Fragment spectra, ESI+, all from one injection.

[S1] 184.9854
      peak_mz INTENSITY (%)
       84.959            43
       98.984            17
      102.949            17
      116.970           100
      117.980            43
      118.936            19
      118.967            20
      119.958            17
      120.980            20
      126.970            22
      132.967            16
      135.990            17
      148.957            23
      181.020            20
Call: Reads as inorganic or metal-containing ion. Observed at 547 s.

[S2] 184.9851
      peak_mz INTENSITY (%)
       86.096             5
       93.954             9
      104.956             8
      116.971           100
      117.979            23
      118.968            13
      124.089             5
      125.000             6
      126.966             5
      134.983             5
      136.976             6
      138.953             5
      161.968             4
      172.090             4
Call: Reads as inorganic or metal-containing ion. Observed at 531 s.

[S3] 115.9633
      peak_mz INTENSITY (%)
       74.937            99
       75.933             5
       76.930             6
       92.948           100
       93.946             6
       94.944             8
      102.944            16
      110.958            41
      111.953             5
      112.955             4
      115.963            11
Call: Reads as inorganic or metal-containing ion. Observed at 530 s.

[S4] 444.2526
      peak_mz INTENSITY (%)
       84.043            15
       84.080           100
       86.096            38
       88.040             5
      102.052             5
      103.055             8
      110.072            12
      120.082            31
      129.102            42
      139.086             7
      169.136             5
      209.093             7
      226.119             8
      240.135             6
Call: Fragments with one fitting formula: 139.086 C7H11N2O+, 129.102 C6H13N2O+, 86.096 C5H12N+, 84.080 C5H10N+, 84.043 C4H6NO+. Commonly read as 86.096 (leucine or isoleucine immonium), 84.080 (lysine or pipecolate immonium), 84.043 (glutamate or glutamine fragment), though other structures fit. No confident formula. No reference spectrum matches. Observed at 539 s.

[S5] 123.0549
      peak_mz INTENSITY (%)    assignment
       78.034             7 C5H4N+ loss of CH3NO
       80.048            80 C5H6N+ loss of HNCO
       83.057             5
       92.947            15
       96.043            14 C5H6NO+ loss of HCN
       98.956            12
      106.029             8 C6H4NO+ loss of NH3
      107.056             5
      109.944             7
      110.959             7
      116.972            11
      119.959             6
      123.055           100 C6H7N2O+ (precursor)
Call: Likely Nicotinamide, NC(=O)c1cccnc1 (C6H6N2O, [M+H]+). Likely class: Pyridines and derivatives. This scan alone may not settle the call. Observed at 532 s.
Ranked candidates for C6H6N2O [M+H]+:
Nicotinamide, NC(=O)c1cccnc1 0.88
other 0.12

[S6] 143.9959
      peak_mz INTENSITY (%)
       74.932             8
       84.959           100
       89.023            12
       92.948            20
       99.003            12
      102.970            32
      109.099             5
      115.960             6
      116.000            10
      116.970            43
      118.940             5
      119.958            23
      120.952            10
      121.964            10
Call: Reads as inorganic or metal-containing ion. Observed at 548 s.

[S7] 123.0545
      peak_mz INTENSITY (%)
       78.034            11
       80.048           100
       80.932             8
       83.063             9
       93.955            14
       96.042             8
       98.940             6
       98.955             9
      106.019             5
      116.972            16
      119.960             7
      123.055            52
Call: The ion is C6H7N2O+. This scan alone may not settle the call. Much of the strong signal is not assigned to this ion. Observed at 535 s.

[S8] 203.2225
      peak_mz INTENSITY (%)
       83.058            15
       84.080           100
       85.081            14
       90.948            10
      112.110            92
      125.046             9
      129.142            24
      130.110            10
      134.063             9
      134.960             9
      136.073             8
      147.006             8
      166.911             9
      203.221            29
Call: The ion is C10H27N4+. This scan alone may not settle the call. Much of the strong signal is not assigned to this ion. Observed at 552 s.

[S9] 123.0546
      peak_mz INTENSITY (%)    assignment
       78.032            20
       80.049            80 C5H6N+ loss of HNCO
       80.923             3
       83.062            10
       96.045            17 C5H6NO+ loss of HCN
      100.009             3
      101.950             4
      107.061             9
      116.969             6
      119.957             5
      123.054           100 C6H7N2O+ (precursor)
Call: Likely Nicotinamide, NC(=O)c1cccnc1 (C6H6N2O, [M+H]+). Likely class: Pyridines and derivatives. This scan alone may not settle the call. Observed at 536 s.
Ranked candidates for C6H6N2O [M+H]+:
Nicotinamide, NC(=O)c1cccnc1 0.87
other 0.13

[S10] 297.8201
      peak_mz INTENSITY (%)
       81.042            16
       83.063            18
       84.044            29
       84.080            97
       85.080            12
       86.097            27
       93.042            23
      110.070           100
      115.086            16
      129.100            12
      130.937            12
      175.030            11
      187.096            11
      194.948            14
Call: Fragments with one fitting formula: 84.080 C5H10N+, 84.044 C4H6NO+. Commonly read as 84.080 (lysine or pipecolate immonium), 84.044 (glutamate or glutamine fragment), though other structures fit. No confident formula. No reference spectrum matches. Observed at 550 s.

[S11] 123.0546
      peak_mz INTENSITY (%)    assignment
       80.048            39 C5H6N+ loss of HNCO
       82.051             6
       83.059            14
       98.937             6
      101.951             6
      107.966             7
      116.971            16
      119.966             7
      123.054           100 C6H7N2O+ (precursor)
Call: Likely Nicotinamide, NC(=O)c1cccnc1 (C6H6N2O, [M+H]+). Likely class: Pyridines and derivatives. This scan alone may not settle the call. Observed at 529 s.
Ranked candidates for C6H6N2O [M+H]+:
Nicotinamide, NC(=O)c1cccnc1 0.83
other 0.17

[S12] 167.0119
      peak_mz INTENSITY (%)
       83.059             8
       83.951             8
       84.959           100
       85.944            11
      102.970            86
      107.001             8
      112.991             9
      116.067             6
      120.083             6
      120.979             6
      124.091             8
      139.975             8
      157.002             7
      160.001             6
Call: Probably not a sample metabolite as such: calcium adduct ion, CaC5H7N2O2+. This scan alone may not settle the call. Observed at 547 s.

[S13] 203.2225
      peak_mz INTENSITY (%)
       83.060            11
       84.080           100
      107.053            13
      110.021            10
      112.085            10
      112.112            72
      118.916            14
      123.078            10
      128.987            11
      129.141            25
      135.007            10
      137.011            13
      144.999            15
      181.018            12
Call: Tentatively Spermine, NCCCNCCCCNCCCN or a related isomer (C10H26N4, [M+H]+). Much of the strong signal is not assigned to this ion. Observed at 554 s.

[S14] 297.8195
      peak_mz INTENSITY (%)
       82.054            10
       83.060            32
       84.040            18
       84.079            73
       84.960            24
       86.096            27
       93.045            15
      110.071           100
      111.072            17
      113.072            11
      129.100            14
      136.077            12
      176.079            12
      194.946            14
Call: Fragments with one fitting formula: 86.096 C5H12N+, 83.060 C4H7N2+. Commonly read as 86.096 (leucine or isoleucine immonium), though other structures fit. No confident formula. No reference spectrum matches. Observed at 551 s.

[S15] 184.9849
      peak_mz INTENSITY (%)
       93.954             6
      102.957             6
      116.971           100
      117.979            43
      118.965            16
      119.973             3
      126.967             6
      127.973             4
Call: Reads as inorganic or metal-containing ion. Observed at 534 s.

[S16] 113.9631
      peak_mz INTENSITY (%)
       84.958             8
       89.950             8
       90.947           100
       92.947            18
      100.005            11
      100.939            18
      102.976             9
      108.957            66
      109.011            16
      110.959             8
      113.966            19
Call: Reads as inorganic or metal-containing ion. Observed at 558 s.

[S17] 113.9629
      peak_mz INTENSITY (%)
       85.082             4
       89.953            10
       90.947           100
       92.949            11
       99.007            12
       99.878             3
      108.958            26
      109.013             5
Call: Reads as inorganic or metal-containing ion. Observed at 556 s.

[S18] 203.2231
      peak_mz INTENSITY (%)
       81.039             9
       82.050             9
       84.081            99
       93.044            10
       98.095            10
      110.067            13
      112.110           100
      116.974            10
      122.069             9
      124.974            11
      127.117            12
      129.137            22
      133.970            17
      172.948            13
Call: The ion is C10H27N4+. This scan alone may not settle the call. Much of the strong signal is not assigned to this ion. Observed at 556 s.

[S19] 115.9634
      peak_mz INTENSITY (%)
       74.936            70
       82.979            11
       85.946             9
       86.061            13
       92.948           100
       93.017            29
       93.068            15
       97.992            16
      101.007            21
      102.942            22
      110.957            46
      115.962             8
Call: Reads as inorganic or metal-containing ion. Observed at 554 s.

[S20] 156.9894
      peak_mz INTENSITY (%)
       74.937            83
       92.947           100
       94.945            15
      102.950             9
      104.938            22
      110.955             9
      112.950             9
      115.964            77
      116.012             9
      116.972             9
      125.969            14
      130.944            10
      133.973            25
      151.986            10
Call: Reads as inorganic or metal-containing ion. Observed at 532 s.

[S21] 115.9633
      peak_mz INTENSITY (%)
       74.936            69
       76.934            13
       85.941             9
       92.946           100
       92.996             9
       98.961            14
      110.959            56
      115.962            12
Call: Reads as inorganic or metal-containing ion. Observed at 552 s.

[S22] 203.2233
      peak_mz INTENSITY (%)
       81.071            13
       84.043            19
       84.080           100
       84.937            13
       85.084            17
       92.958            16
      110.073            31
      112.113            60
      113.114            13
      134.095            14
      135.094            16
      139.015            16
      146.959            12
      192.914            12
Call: Tentatively Spermine, NCCCNCCCCNCCCN (C10H26N4, [M+H]+). Much of the strong signal is not assigned to this ion. Observed at 550 s.

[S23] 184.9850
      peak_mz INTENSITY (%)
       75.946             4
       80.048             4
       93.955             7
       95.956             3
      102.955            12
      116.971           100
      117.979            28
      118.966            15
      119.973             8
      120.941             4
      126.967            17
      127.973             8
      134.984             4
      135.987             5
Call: Reads as inorganic or metal-containing ion. Observed at 532 s.

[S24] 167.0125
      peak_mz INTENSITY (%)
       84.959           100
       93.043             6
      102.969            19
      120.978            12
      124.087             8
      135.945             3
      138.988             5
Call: Probably not a sample metabolite as such: calcium adduct ion, CaC5H7N2O2+. Observed at 548 s.

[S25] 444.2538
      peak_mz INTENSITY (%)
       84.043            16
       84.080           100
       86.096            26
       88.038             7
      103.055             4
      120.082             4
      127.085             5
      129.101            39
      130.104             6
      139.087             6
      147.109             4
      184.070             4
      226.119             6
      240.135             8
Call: Fragments with one fitting formula: 86.096 C5H12N+, 84.080 C5H10N+, 84.043 C4H6NO+. Commonly read as 86.096 (leucine or isoleucine immonium), 84.080 (lysine or pipecolate immonium), 84.043 (glutamate or glutamine fragment), though other structures fit. No confident formula. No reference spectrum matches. Observed at 538 s.

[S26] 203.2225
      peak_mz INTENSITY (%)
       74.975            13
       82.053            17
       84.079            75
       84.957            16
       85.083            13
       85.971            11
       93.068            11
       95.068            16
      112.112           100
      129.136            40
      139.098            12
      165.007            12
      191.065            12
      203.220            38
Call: Ion formula probably C10H27N4+. Much of the strong signal is not assigned to this ion. Observed at 551 s.

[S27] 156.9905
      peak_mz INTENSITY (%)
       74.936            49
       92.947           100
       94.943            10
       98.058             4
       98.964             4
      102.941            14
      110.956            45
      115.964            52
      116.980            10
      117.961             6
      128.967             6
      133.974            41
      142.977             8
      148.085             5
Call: Reads as inorganic or metal-containing ion. Observed at 535 s.

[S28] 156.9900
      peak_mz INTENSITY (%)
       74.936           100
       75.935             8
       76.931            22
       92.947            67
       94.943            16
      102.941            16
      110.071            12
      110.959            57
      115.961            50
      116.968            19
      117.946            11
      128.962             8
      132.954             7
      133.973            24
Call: Reads as inorganic or metal-containing ion. Observed at 533 s.

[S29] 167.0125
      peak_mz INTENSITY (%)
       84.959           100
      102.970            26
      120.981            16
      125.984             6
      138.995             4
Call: Reads as inorganic or metal-containing ion. Observed at 556 s.

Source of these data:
Sample origin: Mus musculus
Acquired on: maXis
Run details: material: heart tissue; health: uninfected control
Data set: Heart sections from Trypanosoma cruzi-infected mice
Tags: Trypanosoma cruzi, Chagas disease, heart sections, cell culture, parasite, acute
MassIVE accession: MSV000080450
